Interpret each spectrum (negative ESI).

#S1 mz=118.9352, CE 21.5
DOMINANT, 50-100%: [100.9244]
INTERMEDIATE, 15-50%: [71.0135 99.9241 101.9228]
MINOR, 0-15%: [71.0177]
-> Reads as inorganic or metal-containing ion. A better scan would help confirm this. Estimated probability 0.78. The spectrum may be mixed. RT 6.6 min.

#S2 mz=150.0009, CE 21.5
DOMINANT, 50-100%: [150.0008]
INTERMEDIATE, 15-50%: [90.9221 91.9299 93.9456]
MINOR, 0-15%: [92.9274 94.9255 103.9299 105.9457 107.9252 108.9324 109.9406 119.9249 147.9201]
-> Reads as inorganic or metal-containing ion. Estimated probability 0.80. The spectrum may be mixed. RT 6.6 min.

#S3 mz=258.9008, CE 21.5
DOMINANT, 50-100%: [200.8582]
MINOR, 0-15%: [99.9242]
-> Reads as inorganic or metal-containing ion. A better scan would help confirm this. Estimated probability 0.78. RT 6.6 min.

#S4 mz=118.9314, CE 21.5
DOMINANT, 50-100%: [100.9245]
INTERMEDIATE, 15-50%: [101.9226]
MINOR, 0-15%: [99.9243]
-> Reads as inorganic or metal-containing ion. Estimated probability 0.80. The spectrum may be mixed. RT 6.7 min.

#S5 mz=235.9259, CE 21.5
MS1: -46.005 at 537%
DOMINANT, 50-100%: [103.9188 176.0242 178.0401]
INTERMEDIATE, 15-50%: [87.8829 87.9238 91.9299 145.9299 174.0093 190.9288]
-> Reads as inorganic or metal-containing ion. Estimated probability 0.80. RT 6.6 min.

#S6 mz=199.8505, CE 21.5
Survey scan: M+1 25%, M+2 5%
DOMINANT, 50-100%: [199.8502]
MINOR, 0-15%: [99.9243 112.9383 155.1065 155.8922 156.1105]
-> Reads as inorganic or metal-containing ion. Estimated probability 0.80. RT 6.6 min.

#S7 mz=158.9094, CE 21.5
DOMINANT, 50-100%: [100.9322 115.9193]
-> Reads as inorganic or metal-containing ion. Estimated probability 0.80. The spectrum may be mixed. RT 6.6 min.

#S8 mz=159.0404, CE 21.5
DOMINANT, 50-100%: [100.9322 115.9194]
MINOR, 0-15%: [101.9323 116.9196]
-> Reads as inorganic or metal-containing ion. Estimated probability 0.80. The spectrum may be mixed. RT 6.6 min.

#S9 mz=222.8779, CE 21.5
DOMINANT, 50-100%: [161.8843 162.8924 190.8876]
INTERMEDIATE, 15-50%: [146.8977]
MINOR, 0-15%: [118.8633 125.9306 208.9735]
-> Reads as inorganic or metal-containing ion. Estimated probability 0.80. RT 6.6 min.

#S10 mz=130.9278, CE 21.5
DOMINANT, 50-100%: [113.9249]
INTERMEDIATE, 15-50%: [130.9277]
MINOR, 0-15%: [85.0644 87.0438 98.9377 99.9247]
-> Reads as inorganic or metal-containing ion. Estimated probability 0.80. RT 6.6 min.

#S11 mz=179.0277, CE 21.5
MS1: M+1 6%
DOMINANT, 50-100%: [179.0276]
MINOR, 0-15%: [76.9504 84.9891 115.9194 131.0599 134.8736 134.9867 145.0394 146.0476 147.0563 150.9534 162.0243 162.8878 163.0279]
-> Precursor loses H2S to 145.0394. No confident formula. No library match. RT 6.6 min.

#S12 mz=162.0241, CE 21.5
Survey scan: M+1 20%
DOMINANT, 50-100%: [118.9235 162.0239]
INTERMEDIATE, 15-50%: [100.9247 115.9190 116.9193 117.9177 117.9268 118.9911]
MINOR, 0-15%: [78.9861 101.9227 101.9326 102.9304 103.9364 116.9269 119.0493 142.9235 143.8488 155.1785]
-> Reads as inorganic or metal-containing ion. Estimated probability 0.80. RT 6.6 min.

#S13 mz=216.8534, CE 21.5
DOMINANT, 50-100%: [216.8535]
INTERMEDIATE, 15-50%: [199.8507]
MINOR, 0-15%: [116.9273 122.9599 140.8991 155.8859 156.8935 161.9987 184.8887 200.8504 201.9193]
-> Reads as inorganic or metal-containing ion. Estimated probability 0.80. RT 6.6 min.

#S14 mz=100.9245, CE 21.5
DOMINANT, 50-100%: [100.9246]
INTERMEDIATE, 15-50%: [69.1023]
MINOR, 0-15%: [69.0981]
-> Reads as inorganic or metal-containing ion. A better scan would help confirm this. Estimated probability 0.78. The spectrum may be mixed. RT 6.6 min.

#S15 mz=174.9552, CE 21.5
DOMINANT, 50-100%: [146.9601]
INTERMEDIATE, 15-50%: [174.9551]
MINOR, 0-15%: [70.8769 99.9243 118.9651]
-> Reads as inorganic or metal-containing ion. Estimated probability 0.80. RT 6.6 min.

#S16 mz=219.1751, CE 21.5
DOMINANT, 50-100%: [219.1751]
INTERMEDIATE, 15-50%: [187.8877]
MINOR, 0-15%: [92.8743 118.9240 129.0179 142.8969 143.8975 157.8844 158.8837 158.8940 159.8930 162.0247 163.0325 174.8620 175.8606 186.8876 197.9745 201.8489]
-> Reads as inorganic or metal-containing ion. A better scan would help confirm this. Estimated probability 0.78. The spectrum may be mixed. RT 6.6 min.

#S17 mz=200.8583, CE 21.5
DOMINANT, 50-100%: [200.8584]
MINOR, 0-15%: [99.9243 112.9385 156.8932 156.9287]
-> Reads as inorganic or metal-containing ion. Estimated probability 0.80. RT 6.6 min.

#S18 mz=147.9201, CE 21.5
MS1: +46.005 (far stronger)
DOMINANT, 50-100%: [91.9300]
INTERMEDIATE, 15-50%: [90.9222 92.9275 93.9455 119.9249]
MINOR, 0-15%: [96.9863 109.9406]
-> Reads as inorganic or metal-containing ion. Estimated probability 0.80. RT 6.6 min.

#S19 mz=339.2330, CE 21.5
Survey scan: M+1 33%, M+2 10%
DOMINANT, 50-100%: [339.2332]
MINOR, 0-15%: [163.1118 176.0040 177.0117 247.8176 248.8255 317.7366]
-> The ion is C23H31O2-. RT 6.6 min.

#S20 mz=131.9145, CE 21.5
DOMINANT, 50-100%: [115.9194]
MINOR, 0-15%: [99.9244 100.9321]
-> Reads as inorganic or metal-containing ion. A better scan would help confirm this. Estimated probability 0.78. RT 6.6 min.

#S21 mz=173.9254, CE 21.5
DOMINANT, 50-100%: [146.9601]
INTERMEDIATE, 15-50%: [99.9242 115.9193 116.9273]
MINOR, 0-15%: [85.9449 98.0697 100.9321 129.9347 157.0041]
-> Reads as inorganic or metal-containing ion. Estimated probability 0.80. RT 6.6 min.

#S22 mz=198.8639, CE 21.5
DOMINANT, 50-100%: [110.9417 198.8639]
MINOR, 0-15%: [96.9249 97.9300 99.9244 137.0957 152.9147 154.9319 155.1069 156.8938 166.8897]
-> Reads as inorganic or metal-containing ion. Estimated probability 0.80. The spectrum may be mixed. RT 6.6 min.

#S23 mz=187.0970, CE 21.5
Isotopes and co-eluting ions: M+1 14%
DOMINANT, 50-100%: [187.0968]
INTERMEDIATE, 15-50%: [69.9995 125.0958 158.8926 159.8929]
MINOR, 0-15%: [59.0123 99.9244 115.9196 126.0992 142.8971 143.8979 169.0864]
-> Reads as inorganic or metal-containing ion. A better scan would help confirm this. Estimated probability 0.78. RT 6.6 min.

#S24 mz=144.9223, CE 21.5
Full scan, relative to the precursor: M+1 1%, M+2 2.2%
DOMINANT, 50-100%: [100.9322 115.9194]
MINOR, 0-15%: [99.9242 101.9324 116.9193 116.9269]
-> Reads as inorganic or metal-containing ion. Estimated probability 0.80. RT 6.7 min.

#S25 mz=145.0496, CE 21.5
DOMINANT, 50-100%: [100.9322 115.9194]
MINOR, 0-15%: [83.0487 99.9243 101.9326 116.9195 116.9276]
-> Reads as inorganic or metal-containing ion. Estimated probability 0.80. The spectrum may be mixed. RT 6.6 min.

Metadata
Organism or sample type: Solanum lycopersicum
Acquired on: Thermo Q Exactive Plus Orbitrap
Sample metadata: material: roots; extract: isopropanol/chloroform/methanol lipid extraction; treatment: control (no waterlogging); method: C30 reversed phase, negative mode; strain: Moneymaker
Project: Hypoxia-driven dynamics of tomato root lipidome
